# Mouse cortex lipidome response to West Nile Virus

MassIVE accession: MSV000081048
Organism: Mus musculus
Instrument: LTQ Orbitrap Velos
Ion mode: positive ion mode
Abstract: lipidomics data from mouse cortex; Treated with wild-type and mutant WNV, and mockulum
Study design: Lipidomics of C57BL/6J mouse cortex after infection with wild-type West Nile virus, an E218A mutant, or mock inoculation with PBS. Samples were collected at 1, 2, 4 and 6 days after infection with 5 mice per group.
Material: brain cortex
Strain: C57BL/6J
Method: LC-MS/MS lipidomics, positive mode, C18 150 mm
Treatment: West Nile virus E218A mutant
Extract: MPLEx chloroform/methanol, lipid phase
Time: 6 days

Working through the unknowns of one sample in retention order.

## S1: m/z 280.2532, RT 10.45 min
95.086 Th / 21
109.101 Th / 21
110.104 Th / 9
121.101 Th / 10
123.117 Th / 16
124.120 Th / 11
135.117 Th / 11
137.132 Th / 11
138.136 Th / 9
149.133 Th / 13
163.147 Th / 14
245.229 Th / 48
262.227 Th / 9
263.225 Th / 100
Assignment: No confident match or formula.

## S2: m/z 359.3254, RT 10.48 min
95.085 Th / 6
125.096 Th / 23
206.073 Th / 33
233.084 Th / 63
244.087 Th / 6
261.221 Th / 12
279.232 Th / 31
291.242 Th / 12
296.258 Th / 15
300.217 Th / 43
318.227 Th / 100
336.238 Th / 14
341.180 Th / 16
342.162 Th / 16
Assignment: Low-mass fragments fit 125.096 C8H13O+, 95.085 C7H11+.

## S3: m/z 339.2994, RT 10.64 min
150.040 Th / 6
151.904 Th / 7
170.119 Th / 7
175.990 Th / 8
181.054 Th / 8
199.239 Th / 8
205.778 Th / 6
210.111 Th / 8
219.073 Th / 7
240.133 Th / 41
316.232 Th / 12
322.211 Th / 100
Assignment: Tentative composition C20H39N2O2+. This ion alone may not settle the call.

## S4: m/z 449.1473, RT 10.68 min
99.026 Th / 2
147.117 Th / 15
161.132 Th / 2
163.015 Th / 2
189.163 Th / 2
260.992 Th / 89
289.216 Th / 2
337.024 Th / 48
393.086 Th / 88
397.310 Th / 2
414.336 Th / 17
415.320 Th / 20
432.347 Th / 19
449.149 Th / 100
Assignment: Neutral losses: C4H8 to 393.086. Low-mass fragments fit 147.117 C11H15+. Tentative formulas, best first: C20H25N4O6S+ (63% of fragment height).

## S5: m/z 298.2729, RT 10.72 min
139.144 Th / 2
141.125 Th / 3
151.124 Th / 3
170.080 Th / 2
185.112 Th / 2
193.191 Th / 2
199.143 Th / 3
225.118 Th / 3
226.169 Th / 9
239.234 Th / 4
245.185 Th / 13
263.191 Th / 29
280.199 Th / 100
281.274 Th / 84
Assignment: Tentative composition C18H36NO2+. Much of the strong signal is not assigned to this ion.

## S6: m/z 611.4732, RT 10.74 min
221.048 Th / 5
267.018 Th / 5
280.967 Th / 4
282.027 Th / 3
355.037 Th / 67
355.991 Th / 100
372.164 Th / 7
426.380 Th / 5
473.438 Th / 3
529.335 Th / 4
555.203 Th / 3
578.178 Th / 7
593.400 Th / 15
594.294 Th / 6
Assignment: Likely siloxane background ion. A better scan would help confirm this. (p = 0.93)

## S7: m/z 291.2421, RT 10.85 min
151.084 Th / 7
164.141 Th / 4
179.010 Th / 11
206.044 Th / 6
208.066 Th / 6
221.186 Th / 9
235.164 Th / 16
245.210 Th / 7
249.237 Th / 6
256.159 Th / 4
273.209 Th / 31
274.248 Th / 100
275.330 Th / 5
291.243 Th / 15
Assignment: Composition C18H31N2O+; not identified further. A better scan would help confirm this. Much of the strong signal is not assigned to this ion.

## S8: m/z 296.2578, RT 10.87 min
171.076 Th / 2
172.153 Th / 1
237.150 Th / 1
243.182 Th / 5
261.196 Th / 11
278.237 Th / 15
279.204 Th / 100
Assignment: Tentative composition C18H34NO2+. This ion alone may not settle the call. Much of the strong signal is not assigned to this ion.

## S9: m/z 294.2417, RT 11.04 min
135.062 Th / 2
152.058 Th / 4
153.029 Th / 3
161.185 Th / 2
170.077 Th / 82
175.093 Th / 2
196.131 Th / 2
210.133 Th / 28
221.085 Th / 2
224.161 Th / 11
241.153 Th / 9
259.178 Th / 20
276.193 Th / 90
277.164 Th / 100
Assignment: Composition C18H32NO2+; not identified further. A better scan would help confirm this. Much of the strong signal is not assigned to this ion.

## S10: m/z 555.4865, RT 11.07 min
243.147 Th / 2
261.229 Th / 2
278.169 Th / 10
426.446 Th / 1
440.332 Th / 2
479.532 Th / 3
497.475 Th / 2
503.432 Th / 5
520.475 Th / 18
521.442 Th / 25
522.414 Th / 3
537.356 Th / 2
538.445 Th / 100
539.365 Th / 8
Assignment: Tentative composition C36H63N2O2+. This ion alone may not settle the call.

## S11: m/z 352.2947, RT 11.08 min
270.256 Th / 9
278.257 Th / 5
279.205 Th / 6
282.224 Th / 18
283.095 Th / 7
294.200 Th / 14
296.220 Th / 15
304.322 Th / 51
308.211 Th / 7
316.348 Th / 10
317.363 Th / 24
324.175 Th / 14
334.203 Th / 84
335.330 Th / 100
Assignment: Tentative composition C20H38N3O2+. A better scan would help confirm this. Much of the strong signal is not assigned to this ion.

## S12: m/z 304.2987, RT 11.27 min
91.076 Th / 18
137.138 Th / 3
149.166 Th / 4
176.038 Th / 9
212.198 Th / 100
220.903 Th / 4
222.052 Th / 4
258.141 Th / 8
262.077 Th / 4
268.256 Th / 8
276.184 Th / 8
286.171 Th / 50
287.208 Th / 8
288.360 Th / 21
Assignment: Tentative composition C21H38N+.

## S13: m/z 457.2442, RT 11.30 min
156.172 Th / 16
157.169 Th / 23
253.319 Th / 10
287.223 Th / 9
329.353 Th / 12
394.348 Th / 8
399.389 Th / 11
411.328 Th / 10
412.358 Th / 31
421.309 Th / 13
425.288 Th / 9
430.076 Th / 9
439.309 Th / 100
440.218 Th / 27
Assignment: Neutral losses: NH3 to 440.218. Low-mass fragments fit 157.169 C9H21N2+.

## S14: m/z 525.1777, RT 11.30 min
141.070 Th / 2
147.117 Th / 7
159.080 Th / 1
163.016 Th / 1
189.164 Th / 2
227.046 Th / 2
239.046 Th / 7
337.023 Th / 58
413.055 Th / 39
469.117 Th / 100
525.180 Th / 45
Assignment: Tentative composition C25H35O8P2+. (p = 0.67).
Peak assignments: 147.117 C11H15+; 239.046 C11H12O4P+; 337.023 C11H15O8P2+ (loss of C14H20); 413.055 C17H19O8P2+ (loss of C8H16); 469.117 C21H27O8P2+ (loss of C4H8); 525.180 C25H35O8P2+ precursor
Possible structures for C25H34O8P2 [M+H]+ (probability): CC(C)(C)c1ccc(OP2(=O)OCC3(COP(=O)(Oc4ccccc4)OC3)CO2)c(C(C)(C)C)c1 (in silico) (0.13); not listed (0.87)

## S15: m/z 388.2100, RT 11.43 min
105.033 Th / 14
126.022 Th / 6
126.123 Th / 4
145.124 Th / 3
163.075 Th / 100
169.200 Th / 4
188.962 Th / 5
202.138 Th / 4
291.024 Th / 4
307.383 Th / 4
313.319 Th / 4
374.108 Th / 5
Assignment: Tentative composition C22H30NO5+. A better scan would help confirm this. (p = 0.90).
Peak assignments: 105.033 C7H5O+; 163.075 C10H11O2+

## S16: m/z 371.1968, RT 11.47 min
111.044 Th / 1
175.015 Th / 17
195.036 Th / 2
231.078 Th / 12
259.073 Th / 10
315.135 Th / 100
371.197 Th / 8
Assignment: Neutral losses: C4H8 to 315.135. Tentative formulas, best first: C19H32O5P+ (100% of fragment height).

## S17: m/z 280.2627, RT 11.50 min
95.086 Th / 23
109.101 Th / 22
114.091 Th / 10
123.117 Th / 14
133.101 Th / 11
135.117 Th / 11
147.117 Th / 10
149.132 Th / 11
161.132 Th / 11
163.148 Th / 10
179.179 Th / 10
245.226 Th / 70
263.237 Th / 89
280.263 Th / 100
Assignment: Tentatively the lipid FA 18:2 amide (C18H33NO, [M+H]+). (p = 0.69).
Peak assignments: 95.086 C7H11+ (loss of C11H23NO); 109.101 C8H13+ (loss of C10H21NO); 114.091 C6H12NO+ (loss of C12H22); 123.117 C9H15+ (loss of C9H19NO); 133.101 C10H13+ (loss of C8H21NO); 135.117 C10H15+ (loss of C8H19NO); 147.117 C11H15+ (loss of C7H19NO); 149.132 C11H17+ (loss of C7H17NO); 163.148 C12H19+ (loss of C6H15NO); 179.179 C13H23+ (loss of C5H11NO); 245.226 C18H29+ (loss of H2O + NH3); 263.237 C18H31O+ (loss of NH3); 280.263 C18H34NO+ precursor

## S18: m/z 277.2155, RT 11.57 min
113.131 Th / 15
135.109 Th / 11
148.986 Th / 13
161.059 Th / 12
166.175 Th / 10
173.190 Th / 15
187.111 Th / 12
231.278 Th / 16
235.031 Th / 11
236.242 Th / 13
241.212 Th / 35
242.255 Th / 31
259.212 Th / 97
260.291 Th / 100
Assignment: Tentative composition C18H29O2+. A better scan would help confirm this. Much of the strong signal is not assigned to this ion.

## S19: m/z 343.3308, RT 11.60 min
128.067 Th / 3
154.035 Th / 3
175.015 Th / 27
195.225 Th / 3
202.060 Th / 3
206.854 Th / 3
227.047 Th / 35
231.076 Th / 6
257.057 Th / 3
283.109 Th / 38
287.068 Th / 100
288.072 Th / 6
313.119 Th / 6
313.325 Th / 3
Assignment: Tentative composition C20H43N2O2+. A better scan would help confirm this.

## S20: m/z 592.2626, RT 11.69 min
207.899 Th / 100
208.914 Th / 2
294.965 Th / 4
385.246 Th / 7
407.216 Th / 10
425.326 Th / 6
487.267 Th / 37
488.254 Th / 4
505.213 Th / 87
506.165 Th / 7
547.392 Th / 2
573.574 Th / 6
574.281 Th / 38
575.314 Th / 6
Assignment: Composition C28H44NNaO9P+; not identified further. A better scan would help confirm this. Much of the strong signal is not assigned to this ion.

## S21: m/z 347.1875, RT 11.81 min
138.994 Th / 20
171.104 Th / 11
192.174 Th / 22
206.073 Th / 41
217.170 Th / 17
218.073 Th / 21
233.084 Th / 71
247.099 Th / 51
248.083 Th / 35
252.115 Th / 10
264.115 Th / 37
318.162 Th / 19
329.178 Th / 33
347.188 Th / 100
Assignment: C20H28ClN2O+; most likely C20H27ClN2O as [M+H]+. No structure assigned. (p = 0.86).
Peak assignments: 138.994 C7H4ClO+; 171.104 C12H13N+•; 192.174 C13H22N+ (loss of C7H6ClNO); 206.073 C12H13ClN+ (loss of C8H15NO); 217.170 C14H21N2+ (loss of C6H7ClO); 218.073 C13H13ClN+ (loss of C7H15NO); 233.084 C13H14ClN2+ (loss of C7H14O); 247.099 C14H16ClN2+ (loss of C6H12O); 248.083 C14H15ClNO+ (loss of C6H13N); 252.115 C14H19ClNO+ (loss of C6H9N); 264.115 C15H19ClNO+ (loss of C5H9N); 318.162 C19H25ClNO+ (loss of CH3N); 329.178 C20H26ClN2+ (loss of H2O); 347.188 C20H28ClN2O+ precursor

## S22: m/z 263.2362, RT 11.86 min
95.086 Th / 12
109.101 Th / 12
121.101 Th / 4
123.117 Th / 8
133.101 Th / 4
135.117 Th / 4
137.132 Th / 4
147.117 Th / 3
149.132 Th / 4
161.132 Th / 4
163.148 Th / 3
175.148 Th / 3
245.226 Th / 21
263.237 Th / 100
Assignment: Composition C18H31O+; not identified further. Class: Fatty Acyls. (p = 1.00).
Peak assignments: 95.086 C7H11+ (loss of C11H20O); 109.101 C8H13+ (loss of C10H18O); 121.101 C9H13+ (loss of C9H18O); 123.117 C9H15+ (loss of C9H16O); 133.101 C10H13+ (loss of C8H18O); 135.117 C10H15+ (loss of C8H16O); 137.132 C10H17+ (loss of C8H14O); 147.117 C11H15+ (loss of C7H16O); 149.132 C11H17+ (loss of C7H14O); 161.132 C12H17+ (loss of C6H14O); 163.148 C12H19+ (loss of C6H12O); 175.148 C13H19+ (loss of C5H12O); 245.226 C18H29+ (loss of H2O); 263.237 C18H31O+ precursor

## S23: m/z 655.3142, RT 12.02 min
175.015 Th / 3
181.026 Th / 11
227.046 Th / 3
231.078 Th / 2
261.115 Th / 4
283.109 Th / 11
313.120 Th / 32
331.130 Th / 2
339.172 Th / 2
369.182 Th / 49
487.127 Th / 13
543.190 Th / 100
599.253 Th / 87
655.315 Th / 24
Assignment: Neutral losses: C4H8 to 599.253. Tentative formulas, best first: C40H44N2NaO5+ (100% of fragment height).

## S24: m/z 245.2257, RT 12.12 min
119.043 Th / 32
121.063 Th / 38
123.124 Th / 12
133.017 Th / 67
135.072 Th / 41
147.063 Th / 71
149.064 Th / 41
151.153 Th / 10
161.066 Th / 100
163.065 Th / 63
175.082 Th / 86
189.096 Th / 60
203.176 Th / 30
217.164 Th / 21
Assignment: Composition C18H29+; not identified further. A better scan would help confirm this. Much of the strong signal is not assigned to this ion.

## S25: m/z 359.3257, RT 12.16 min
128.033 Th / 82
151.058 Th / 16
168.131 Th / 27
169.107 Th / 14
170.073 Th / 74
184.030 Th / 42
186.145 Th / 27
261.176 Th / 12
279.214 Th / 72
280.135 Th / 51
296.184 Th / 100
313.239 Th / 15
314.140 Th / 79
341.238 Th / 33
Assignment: Low-mass fragments fit 128.033 C5H6NO3+.

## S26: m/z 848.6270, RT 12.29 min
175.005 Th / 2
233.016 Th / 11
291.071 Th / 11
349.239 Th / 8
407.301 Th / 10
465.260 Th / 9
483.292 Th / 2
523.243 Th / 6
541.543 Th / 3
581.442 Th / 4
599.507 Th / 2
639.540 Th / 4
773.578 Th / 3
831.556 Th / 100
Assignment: Composition C42H90NO15+; not identified further. A better scan would help confirm this. Much of the strong signal is not assigned to this ion.

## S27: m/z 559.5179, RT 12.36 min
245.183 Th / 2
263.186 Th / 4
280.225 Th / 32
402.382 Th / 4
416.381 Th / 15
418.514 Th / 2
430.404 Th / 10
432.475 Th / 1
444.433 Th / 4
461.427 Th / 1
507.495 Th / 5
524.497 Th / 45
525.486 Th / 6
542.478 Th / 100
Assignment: Tentative composition C36H67N2O2+. A better scan would help confirm this.

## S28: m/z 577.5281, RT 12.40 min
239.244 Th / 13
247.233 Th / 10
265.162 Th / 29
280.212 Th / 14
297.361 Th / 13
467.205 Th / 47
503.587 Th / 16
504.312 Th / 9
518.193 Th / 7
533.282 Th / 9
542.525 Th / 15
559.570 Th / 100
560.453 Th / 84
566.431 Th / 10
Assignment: Tentative composition C36H69N2O3+. This ion alone may not settle the call. Much of the strong signal is not assigned to this ion.

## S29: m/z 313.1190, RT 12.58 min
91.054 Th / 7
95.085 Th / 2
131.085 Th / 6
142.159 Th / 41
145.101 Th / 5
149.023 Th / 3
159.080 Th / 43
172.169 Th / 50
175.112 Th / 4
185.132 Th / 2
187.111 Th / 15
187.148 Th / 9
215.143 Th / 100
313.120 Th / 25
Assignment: Neutral losses: H3PO4 to 215.143. Low-mass fragments fit 131.085 C10H11+, 91.054 C7H7+.
